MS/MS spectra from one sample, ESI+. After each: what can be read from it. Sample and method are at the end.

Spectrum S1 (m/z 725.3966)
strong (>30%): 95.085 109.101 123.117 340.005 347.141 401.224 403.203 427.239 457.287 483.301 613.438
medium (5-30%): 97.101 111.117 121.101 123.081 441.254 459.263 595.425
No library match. No formula scored well. By mass alone: 123.117 C9H15+, 123.081 C8H11O+, 121.101 C9H13+, 111.117 C8H15+, 109.101 C8H13+, 97.101 C7H13+, 95.085 C7H11+. Retention 3926 s.

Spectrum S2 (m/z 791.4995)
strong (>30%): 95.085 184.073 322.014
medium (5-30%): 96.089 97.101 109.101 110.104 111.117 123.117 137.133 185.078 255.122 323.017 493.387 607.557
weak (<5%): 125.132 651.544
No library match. No formula scored well. By mass alone: 137.133 C10H17+, 123.117 C9H15+, 111.117 C8H15+, 109.101 C8H13+, 97.101 C7H13+, 95.085 C7H11+. Retention 3954 s.

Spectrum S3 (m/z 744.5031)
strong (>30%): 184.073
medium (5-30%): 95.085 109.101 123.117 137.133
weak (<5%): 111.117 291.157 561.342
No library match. No formula scored well. By mass alone: 137.133 C10H17+, 123.117 C9H15+, 109.101 C8H13+, 95.085 C7H11+. Retention 3900 s.

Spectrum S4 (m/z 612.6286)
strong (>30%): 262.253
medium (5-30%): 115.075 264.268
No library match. Tentative formulas, best first: C39H82NO3+ 0.89. Assuming C39H82NO3+: main product ions: 264.268 C18H34N+, 262.253 C18H32N+, 115.075 C6H11O2+. Retention 3917 s.

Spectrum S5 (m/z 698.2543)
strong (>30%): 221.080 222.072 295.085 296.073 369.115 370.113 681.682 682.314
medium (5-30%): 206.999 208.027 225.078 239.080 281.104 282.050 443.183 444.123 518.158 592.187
Reads as siloxane background ion. A better scan would help confirm this. (p = 0.93). Retention 3870 s.

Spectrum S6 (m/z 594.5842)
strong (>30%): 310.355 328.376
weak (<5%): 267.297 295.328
Composition C38H76NO3+; not identified further. A better scan would help confirm this. Some main peaks are unassigned, so the spectrum may be mixed. Retention 3876 s.

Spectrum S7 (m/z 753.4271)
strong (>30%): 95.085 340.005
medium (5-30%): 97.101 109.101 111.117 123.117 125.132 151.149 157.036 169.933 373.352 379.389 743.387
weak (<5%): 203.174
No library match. No formula scored well. By mass alone: 125.132 C9H17+, 123.117 C9H15+, 111.117 C8H15+, 109.101 C8H13+, 97.101 C7H13+, 95.085 C7H11+. Retention 3949 s.

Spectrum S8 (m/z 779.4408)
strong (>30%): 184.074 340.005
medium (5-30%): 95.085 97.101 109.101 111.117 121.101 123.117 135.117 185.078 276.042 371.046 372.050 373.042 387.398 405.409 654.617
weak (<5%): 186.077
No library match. No formula scored well. By mass alone: 135.117 C10H15+, 123.117 C9H15+, 121.101 C9H13+, 111.117 C8H15+, 109.101 C8H13+, 97.101 C7H13+, 95.085 C7H11+. Retention 3924 s.

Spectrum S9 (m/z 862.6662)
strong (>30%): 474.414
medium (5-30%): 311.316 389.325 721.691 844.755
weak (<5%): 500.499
Composition C51H93NO7P+; not identified further. A better scan would help confirm this. Retention 3934 s.

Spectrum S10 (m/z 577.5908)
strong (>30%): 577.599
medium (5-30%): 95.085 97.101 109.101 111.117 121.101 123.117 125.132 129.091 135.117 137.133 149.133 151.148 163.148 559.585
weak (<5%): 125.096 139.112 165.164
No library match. Tentative formulas, best first: C39H77O2+ 0.87. The first would be C39H76O2 as [M+H]+. Assuming C39H77O2+: fragments: 165.164 C12H21+, 163.148 C12H19+, 151.148 C11H19+, 149.133 C11H17+, 139.112 C9H15O+, 137.133 C10H17+, 135.117 C10H15+, 129.091 C7H13O2+, 125.132 C9H17+, 125.096 C8H13O+, 123.117 C9H15+, 121.101 C9H13+, 111.117 C8H15+, 109.101 C8H13+, 97.101 C7H13+, 95.085 C7H11+. Retention 3930 s.

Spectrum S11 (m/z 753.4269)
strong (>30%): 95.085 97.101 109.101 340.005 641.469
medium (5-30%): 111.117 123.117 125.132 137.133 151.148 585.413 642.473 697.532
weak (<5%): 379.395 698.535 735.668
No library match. No formula scored well. By mass alone: 151.148 C11H19+, 137.133 C10H17+, 125.132 C9H17+, 123.117 C9H15+, 111.117 C8H15+, 109.101 C8H13+, 97.101 C7H13+, 95.085 C7H11+. Retention 3888 s.

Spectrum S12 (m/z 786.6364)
strong (>30%): 313.274 [C19H37O3+] 395.352 [C25H47O3+]
medium (5-30%): 184.074 [C5H15NO4P+] 294.316 [C20H40N+] 376.394 [C26H50N+] 392.293 423.383 [C27H51O3+] 474.371 [C26H53NO4P+]
weak (<5%): 95.085 [C7H11+] 257.248 [C16H33O2+]
Tentatively the lipid PE O-40:2 (C45H88NO7P, [M+H]+). (p = 0.54). Retention 3922 s.

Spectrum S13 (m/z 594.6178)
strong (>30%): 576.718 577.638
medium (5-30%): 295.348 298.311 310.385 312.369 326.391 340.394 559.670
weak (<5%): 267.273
Composition C39H80NO2+; not identified further. A better scan would help confirm this. Some main peaks are unassigned, so the spectrum may be mixed. Retention 3936 s.

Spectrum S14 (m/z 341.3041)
strong (>30%): 341.305 [C21H41O3+ precursor]
medium (5-30%): 95.085 [C7H11+] 97.101 [C7H13+] 109.101 [C8H13+] 123.117 [C9H15+] 285.279 [C18H37O2+ (loss of C3H4O)] 324.986
weak (<5%): 103.075 [C5H11O2+] 111.117 [C8H15+] 117.091 [C6H13O2+] 121.101 [C9H13+] 135.117 [C10H15+] 137.133 [C10H17+] 151.148 [C11H19+ (loss of C10H22O3)] 173.154 [C10H21O2+ (loss of C11H20O)] 187.169 [C11H23O2+ (loss of C10H18O)] 249.259 267.269 [C18H35O+ (loss of C3H6O2)]
Probably MG 18:0, C21H42O4, as [M+H-H2O]+. (p = 0.82). Retention 3863 s.

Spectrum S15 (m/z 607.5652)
strong (>30%): 607.566 [C39H75O4+ precursor]
medium (5-30%): 95.085 [C7H11+] 97.101 [C7H13+] 109.101 [C8H13+] 111.117 [C8H15+] 123.117 [C9H15+] 137.133 [C10H17+] 267.268 [C18H35O+]
weak (<5%): 125.132 [C9H17+] 151.148 [C11H19+] 165.164 [C12H21+] 249.258 [C18H33+] 268.271 309.279 [C20H37O2+]
Composition C39H75O4+; not identified further. (p = 1.00). Retention 3960 s.

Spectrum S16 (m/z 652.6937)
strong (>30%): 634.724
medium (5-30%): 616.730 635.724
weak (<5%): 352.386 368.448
Reads as inorganic or metal-containing ion. (p = 0.65). Retention 3958 s.

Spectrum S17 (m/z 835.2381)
strong (>30%): 355.048 [C9H16NaO13+] 356.061 357.044 358.051
medium (5-30%): 266.983 [C3H7O14+] 268.963 [C2H5O15+] 281.004 282.028 283.009 [C11H7O9+] 429.088 430.134 431.048 432.123 [C16H25NaO12+•] 504.099 505.180 506.129 791.648 818.339
Best ion formula, uncertain: C40H44NaO18+. A better scan would help confirm this. (p = 0.62). Retention 3961 s.

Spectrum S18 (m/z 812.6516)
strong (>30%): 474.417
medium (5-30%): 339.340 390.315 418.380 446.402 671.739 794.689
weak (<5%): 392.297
Composition C47H91NO7P+; not identified further. A better scan would help confirm this. Retention 3930 s.

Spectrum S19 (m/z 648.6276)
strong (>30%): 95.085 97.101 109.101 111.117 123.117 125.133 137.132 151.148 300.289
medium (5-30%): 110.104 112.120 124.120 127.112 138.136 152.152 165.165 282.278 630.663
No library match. Tentative formulas, best first: C42H82NO3+ 0.82. The first would be C42H81NO3 as [M+H]+. Assuming C42H82NO3+: main product ions: 300.289 C18H38NO2+, 282.278 C18H36NO+, 165.165 C12H21+, 151.148 C11H19+, 137.132 C10H17+, 127.112 C8H15O+, 125.133 C9H17+, 123.117 C9H15+, 111.117 C8H15+, 109.101 C8H13+, 97.101 C7H13+, 95.085 C7H11+. Retention 3908 s.

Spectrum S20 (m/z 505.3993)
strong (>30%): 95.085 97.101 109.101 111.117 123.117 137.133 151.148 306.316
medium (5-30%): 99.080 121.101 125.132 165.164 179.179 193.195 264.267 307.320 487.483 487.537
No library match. Tentative formulas, best first: C30H53N2O4+ 0.74. The first would be C30H52N2O4 as [M+H]+. Assuming C30H53N2O4+: assigned ions: 306.316 C21H40N+, 264.267 C18H34N+, 193.195 C14H25+, 179.179 C13H23+, 165.164 C12H21+, 151.148 C11H19+, 137.133 C10H17+, 125.132 C9H17+, 123.117 C9H15+, 121.101 C9H13+, 111.117 C8H15+, 109.101 C8H13+, 99.080 C6H11O+, 97.101 C7H13+, 95.085 C7H11+. Retention 3918 s.

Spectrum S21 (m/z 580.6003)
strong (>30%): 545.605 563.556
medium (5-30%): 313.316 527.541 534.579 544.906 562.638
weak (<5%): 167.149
Best ion formula, uncertain: C38H78NO2+. A better scan would help confirm this. Some main peaks are unassigned, so the spectrum may be mixed. Retention 3913 s.

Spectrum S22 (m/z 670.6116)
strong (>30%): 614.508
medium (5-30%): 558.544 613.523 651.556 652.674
Best ion formula, uncertain: C42H81NNaO3+. This ion alone may not settle the call. Retention 3885 s.

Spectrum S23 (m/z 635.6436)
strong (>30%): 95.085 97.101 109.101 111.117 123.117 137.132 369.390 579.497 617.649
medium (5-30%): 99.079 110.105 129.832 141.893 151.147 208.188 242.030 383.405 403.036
Best ion formula, uncertain: C41H83N2O2+. This ion alone may not settle the call. Retention 3940 s.

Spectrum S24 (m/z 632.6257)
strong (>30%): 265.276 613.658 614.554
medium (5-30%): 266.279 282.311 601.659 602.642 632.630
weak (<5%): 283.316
Best ion formula, uncertain: C42H80NO2+. What was isolated is the M+2 isotope of that ion. Retention 3879 s.

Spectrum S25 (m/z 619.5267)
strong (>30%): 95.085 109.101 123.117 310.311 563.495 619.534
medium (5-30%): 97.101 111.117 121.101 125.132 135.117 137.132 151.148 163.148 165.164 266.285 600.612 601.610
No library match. No formula scored well. By mass alone: 165.164 C12H21+, 163.148 C12H19+, 151.148 C11H19+, 137.132 C10H17+, 135.117 C10H15+, 125.132 C9H17+, 123.117 C9H15+, 121.101 C9H13+, 111.117 C8H15+, 109.101 C8H13+, 97.101 C7H13+, 95.085 C7H11+. Retention 3867 s.

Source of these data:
Source: Homo sapiens
Mass spectrometer: LTQ Orbitrap Velos
Material: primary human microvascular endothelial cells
Treatment: icMERS-CoV infection
Extract: MPLEx chloroform phase (lipids)
Time: 24 h
Method: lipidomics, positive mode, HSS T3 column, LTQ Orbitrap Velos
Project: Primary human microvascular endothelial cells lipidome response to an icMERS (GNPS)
